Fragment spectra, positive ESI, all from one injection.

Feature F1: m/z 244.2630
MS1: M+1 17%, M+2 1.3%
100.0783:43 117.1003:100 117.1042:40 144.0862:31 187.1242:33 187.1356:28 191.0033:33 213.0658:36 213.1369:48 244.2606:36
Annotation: Not annotated. RT = 1.7 min Energy setting: 15.

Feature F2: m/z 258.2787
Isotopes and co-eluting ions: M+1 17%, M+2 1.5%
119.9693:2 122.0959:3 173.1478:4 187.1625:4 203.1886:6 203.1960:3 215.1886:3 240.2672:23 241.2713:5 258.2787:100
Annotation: Tentative composition C16H36NO+. RT = 1.7 min Energy setting: 15.

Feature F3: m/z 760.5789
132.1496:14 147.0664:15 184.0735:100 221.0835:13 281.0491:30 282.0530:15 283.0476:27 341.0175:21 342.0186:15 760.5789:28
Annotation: Ion C42H83NO8P+, likely [M+H]+ of C42H82NO8P; structure open. The spectrum may be mixed. RT = 1.8 min Energy setting: 15.

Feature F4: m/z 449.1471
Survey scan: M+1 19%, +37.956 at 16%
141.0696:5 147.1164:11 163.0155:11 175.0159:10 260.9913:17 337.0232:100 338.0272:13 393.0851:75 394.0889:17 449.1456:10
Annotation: Ion C19H31O8P2+, likely [M+H]+ of C19H30O8P2; structure open. RT = 1.8 min Energy setting: 15.
Peak formulas, by exact mass: 141.0696: C11H9+ | 147.1164: C11H15+ | 163.0155: C5H8O4P+ | 175.0159: C6H8O4P+ | 260.9913: C5H11O8P2+ | 337.0232: C11H15O8P2+ | 393.0851: C15H23O8P2+ | 449.1456: precursor
Structure candidates for C19H30O8P2 [M+H]+, most likely first: CC(C)(C)c1ccc(OP2(=O)OCC3(COP(=O)(O)OC3)CO2)c(C(C)(C)C)c1 0.50 | not listed 0.50

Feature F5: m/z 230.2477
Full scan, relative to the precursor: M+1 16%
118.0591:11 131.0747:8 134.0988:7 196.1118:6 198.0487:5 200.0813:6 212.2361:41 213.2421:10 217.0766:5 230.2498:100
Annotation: Tentative composition C14H32NO+. RT = 1.9 min Energy setting: 15.

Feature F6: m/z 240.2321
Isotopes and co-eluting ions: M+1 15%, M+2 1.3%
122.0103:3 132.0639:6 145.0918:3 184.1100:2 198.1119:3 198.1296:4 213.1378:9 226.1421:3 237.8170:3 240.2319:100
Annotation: Not annotated. RT = 1.9 min Energy setting: 15.

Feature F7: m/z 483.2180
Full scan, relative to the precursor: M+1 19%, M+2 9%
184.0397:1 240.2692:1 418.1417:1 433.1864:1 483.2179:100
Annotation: Tentative composition C26H36NaO5S+. Another ion of the same compound would help confirm this. RT = 1.9 min Energy setting: 15.

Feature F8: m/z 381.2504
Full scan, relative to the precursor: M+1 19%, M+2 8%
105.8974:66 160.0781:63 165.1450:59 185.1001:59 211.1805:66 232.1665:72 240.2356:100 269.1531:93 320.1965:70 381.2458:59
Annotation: Tentative composition C19H38KN2O3+. Another ion of the same compound would help confirm this. RT = 1.9 min Energy setting: 15.

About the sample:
Instrument: Waters SYNAPT G2-S
